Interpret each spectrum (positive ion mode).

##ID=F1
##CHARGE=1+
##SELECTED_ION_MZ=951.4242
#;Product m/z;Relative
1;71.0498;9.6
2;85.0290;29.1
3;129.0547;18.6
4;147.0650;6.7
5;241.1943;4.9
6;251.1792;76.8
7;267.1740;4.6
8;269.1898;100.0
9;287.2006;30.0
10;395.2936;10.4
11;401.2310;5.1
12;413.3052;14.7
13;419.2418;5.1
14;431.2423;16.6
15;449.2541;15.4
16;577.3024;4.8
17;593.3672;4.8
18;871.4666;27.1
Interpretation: Neutral losses: SO3 to 871.4666. Fragments with one fitting formula: 147.0650 C6H11O4+. No confident formula. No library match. It comes off at 408 s.

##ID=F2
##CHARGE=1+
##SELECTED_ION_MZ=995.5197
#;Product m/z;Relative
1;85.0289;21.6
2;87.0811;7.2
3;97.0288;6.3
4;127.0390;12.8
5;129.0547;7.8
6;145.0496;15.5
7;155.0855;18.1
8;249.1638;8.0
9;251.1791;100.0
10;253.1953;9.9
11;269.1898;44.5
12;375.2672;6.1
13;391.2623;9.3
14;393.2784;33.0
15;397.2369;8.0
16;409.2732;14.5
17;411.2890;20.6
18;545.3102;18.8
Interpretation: Tentative composition C51H79O19+. Likely class: Steroids and steroid derivatives. Estimated probability 0.78. It comes off at 427 s.

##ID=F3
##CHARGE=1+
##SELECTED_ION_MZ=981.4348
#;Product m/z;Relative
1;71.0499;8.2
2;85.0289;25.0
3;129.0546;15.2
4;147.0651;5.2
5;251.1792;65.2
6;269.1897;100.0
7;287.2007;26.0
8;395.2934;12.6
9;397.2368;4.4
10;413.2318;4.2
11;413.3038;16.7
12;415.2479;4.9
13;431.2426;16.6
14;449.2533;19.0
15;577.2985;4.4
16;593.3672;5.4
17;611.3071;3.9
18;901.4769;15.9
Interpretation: Neutral losses: SO3 to 901.4769. Fragments with one fitting formula: 147.0651 C6H11O4+, 85.0289 C4H5O2+. No confident formula. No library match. It comes off at 413 s.

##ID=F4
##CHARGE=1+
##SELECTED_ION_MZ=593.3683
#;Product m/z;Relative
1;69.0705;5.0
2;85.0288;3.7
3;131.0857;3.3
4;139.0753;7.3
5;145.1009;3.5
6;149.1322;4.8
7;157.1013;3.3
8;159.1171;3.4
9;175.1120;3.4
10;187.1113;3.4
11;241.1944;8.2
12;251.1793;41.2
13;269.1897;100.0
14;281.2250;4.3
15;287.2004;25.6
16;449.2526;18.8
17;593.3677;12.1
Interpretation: [M+H]+ of C33H52O9; a weak lead is CC1CCC2(OC1)OC1CC3C4CC=C5CC(OC6OC(CO)C(O)C(O)C6O)CC(O)C5(C)C4CCC3(C)C1C2C or something close to it. Likely class: Steroids and steroid derivatives. Estimated probability 0.50. It comes off at 431 s.

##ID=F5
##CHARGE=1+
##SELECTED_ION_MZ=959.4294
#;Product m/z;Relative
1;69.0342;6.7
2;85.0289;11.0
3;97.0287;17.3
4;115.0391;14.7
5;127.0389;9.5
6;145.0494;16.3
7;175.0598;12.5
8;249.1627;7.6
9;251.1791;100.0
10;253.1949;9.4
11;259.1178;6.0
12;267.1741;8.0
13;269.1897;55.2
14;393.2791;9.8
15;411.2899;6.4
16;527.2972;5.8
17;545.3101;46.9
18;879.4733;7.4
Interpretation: Fragments with one fitting formula: 115.0391 C5H7O3+, 97.0287 C5H5O2+, 85.0289 C4H5O2+. No confident formula. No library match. It comes off at 433 s.

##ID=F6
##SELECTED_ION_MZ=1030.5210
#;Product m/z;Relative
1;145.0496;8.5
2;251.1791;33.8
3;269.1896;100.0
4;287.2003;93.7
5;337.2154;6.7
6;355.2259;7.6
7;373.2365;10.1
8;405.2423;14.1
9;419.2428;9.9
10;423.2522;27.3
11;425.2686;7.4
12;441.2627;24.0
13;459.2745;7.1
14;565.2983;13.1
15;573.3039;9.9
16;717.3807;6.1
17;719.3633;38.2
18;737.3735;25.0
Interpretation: Tentative composition C50H80NO21+. Estimated probability 0.86. It comes off at 383 s.

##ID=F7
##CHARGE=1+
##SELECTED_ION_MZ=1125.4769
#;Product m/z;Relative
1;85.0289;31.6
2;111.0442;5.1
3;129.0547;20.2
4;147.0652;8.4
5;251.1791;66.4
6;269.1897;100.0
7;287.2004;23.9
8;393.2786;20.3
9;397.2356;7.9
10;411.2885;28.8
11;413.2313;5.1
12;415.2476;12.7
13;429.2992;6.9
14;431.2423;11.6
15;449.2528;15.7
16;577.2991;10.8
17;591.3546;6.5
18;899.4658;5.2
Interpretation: Fragments with one fitting formula: 147.0652 C6H11O4+, 111.0442 C6H7O2+, 85.0289 C4H5O2+. No confident formula. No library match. It comes off at 405 s.

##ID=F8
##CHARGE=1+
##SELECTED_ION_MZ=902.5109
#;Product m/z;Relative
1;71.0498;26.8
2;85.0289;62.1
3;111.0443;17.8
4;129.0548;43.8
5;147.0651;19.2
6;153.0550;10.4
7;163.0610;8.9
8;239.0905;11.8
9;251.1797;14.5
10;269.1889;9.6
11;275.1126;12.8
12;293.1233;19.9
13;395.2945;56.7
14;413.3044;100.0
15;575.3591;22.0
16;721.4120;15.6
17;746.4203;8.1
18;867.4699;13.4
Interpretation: [M+NH4]+ of C45H72O17; a weak lead is CC1CCC2(OC1)OC1CC3C4CC=C5CC(OC6OC(CO)C(OC7OC(C)C(O)C(O)C7OC7OC(C)C(O)C(O)C7O)C(O)C6O)CCC5(C)C4CCC3(C)C1(O)C2C or something close to it. Estimated probability 0.51. It comes off at 411 s.

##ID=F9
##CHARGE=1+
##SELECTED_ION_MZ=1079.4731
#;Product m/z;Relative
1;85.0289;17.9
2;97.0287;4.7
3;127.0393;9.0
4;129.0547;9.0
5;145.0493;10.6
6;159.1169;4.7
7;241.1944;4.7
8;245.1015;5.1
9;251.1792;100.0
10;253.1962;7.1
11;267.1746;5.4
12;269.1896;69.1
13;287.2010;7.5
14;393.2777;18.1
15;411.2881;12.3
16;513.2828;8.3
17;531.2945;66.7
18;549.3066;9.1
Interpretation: Fragments with one fitting formula: 85.0289 C4H5O2+. No confident formula. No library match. It comes off at 441 s.

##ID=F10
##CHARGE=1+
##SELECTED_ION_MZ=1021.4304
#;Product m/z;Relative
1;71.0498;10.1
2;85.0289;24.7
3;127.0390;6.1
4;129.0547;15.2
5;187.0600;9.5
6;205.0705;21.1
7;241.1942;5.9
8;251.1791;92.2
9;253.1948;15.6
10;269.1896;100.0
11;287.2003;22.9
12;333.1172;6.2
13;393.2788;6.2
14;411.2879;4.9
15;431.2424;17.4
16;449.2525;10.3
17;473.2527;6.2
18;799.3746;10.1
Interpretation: Fragments with one fitting formula: 85.0289 C4H5O2+. No confident formula. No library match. It comes off at 418 s.

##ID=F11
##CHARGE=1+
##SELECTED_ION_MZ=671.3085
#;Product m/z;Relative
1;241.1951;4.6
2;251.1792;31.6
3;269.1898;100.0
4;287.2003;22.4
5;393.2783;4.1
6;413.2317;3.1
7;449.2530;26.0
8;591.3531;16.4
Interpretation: Neutral losses: SO3 to 591.3531. Ion C33H51O12S+, likely [M+H]+ of C33H50O12S; structure open. Likely class: Steroids and steroid derivatives. Estimated probability 0.73. It comes off at 404 s.

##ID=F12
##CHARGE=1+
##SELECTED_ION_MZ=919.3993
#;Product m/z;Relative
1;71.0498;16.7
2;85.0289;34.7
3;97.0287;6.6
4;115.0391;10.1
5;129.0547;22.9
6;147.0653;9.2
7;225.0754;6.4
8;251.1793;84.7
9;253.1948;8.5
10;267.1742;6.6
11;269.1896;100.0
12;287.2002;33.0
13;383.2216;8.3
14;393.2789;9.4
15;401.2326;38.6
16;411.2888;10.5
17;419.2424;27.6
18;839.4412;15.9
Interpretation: Fragments with one fitting formula: 147.0653 C6H11O4+, 115.0391 C5H7O3+, 97.0287 C5H5O2+. No confident formula. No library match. It comes off at 413 s.

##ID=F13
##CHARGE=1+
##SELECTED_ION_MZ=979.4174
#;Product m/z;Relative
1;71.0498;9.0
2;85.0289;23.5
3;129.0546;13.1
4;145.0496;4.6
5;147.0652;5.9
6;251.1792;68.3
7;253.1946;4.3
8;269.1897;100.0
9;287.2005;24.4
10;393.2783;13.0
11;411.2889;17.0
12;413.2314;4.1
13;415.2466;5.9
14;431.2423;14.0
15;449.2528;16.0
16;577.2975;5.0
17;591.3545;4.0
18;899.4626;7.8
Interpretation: Fragments with one fitting formula: 147.0652 C6H11O4+, 85.0289 C4H5O2+. No confident formula. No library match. It comes off at 401 s.

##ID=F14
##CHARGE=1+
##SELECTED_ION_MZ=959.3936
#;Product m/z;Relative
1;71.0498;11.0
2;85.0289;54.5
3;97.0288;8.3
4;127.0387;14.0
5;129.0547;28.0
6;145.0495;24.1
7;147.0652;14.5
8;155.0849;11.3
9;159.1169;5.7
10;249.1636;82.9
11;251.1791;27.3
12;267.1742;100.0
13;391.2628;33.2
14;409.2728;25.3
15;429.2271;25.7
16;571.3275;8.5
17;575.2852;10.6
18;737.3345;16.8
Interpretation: Fragments with one fitting formula: 147.0652 C6H11O4+, 97.0288 C5H5O2+, 85.0289 C4H5O2+. No confident formula. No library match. It comes off at 436 s.

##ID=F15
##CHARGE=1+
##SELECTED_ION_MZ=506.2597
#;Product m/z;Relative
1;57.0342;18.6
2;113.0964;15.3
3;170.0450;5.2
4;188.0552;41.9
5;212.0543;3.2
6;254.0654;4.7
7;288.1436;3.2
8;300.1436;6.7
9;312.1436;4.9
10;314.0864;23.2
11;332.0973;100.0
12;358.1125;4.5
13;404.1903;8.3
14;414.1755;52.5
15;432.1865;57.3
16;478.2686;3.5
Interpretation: Tentative composition C23H40NO11+. A better scan would help confirm this. Estimated probability 0.75. It comes off at 393 s.

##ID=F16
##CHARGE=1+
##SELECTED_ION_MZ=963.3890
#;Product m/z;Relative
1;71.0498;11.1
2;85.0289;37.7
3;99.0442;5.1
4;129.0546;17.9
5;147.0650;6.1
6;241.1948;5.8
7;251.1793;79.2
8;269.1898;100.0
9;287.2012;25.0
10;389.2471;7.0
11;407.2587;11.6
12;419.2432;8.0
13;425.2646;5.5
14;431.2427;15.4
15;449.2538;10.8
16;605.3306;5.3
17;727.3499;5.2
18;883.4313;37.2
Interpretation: Neutral losses: SO3 to 883.4313. Fragments with one fitting formula: 147.0650 C6H11O4+, 99.0442 C5H7O2+, 85.0289 C4H5O2+. No confident formula. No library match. It comes off at 391 s.

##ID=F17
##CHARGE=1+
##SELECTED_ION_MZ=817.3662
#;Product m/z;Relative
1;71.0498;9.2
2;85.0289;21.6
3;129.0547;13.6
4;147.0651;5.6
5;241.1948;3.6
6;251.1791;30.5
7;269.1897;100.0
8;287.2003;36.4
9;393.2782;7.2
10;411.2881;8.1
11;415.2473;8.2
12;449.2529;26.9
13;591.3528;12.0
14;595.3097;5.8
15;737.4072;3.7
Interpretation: Fragments with one fitting formula: 147.0651 C6H11O4+, 85.0289 C4H5O2+. No confident formula. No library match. It comes off at 404 s.

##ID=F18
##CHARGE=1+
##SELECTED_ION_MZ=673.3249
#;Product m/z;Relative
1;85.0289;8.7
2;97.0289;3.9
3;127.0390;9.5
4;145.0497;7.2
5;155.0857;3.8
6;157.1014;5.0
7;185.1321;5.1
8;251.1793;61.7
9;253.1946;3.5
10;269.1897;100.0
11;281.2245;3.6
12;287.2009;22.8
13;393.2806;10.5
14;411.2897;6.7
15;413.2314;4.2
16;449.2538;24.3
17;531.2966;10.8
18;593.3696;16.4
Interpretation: Neutral losses: SO3 to 593.3696. Tentative composition C33H53O12S+. Likely class: Steroids and steroid derivatives. Estimated probability 0.80. It comes off at 414 s.

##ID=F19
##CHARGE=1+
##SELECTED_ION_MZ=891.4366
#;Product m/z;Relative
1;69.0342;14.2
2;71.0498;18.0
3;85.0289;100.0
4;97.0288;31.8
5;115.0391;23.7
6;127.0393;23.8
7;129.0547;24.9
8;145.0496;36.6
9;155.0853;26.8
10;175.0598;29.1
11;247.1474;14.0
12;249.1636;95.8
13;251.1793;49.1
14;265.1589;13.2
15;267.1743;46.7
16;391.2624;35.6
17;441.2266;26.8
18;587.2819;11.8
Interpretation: Tentative composition C46H67O17+. Estimated probability 0.57. It comes off at 433 s.

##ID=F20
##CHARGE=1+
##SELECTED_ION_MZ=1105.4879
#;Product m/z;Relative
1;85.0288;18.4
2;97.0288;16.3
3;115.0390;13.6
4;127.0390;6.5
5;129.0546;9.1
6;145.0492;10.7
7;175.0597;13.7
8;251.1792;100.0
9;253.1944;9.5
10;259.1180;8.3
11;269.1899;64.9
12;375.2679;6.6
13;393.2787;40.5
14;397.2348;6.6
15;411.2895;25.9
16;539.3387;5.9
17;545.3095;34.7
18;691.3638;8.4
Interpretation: Fragments with one fitting formula: 115.0390 C5H7O3+, 97.0288 C5H5O2+, 85.0288 C4H5O2+. No confident formula. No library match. It comes off at 434 s.

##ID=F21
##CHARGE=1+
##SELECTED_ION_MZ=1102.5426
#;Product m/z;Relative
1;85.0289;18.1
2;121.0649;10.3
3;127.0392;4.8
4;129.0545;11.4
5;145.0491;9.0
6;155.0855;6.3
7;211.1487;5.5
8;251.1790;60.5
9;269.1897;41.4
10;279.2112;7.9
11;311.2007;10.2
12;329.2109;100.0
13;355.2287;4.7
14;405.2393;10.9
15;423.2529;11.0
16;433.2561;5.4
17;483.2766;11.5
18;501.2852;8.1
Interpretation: Tentative composition C53H84NO23+. This ion alone may not settle the call. Estimated probability 0.80. It comes off at 390 s.

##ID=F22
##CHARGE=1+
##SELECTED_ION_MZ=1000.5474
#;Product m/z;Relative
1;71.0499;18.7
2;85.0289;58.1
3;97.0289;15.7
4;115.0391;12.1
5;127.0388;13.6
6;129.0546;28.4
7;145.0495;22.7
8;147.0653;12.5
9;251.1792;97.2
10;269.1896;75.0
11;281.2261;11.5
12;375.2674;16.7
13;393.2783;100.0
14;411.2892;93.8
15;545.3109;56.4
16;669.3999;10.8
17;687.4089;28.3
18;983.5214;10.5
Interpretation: Neutral losses: NH3 to 983.5214. Tentative composition C50H82NO19+. Estimated probability 0.80. It comes off at 435 s.

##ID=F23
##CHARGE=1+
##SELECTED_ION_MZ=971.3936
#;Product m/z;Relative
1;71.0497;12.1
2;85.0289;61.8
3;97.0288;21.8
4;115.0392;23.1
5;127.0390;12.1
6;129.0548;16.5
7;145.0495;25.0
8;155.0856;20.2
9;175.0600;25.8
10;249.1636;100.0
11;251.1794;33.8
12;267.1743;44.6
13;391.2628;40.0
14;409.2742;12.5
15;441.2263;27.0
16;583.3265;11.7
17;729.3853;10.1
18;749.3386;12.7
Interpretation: Fragments with one fitting formula: 115.0392 C5H7O3+, 97.0288 C5H5O2+, 85.0289 C4H5O2+. No confident formula. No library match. It comes off at 433 s.

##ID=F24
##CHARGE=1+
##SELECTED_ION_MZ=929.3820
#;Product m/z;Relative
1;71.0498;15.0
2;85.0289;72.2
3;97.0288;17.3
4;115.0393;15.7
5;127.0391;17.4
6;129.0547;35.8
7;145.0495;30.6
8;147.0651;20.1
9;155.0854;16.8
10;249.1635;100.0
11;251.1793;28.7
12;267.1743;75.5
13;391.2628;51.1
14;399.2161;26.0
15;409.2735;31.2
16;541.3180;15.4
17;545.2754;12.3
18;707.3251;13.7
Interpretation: Fragments with one fitting formula: 147.0651 C6H11O4+, 97.0288 C5H5O2+, 85.0289 C4H5O2+. No confident formula. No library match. It comes off at 427 s.

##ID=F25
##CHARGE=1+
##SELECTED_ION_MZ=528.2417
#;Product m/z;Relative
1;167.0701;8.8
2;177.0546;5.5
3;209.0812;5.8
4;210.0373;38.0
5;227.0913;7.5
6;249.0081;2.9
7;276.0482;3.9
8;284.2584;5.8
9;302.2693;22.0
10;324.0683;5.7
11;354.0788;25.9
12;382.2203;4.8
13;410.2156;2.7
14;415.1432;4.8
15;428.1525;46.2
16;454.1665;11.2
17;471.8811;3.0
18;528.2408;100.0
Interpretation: Tentative formulas, best first: C23H39NNaO11+ (score 0.12, explains 81%); C29H38NO6S+ (score 0.09, explains 81%). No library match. It comes off at 392 s.

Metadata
Sample origin: Arisaema triphyllum
MS platform: Orbitrap Fusion
Setting: botanical garden, adult live plants
Material: flower
Study: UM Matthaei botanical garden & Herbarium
Tags: Plant peptides
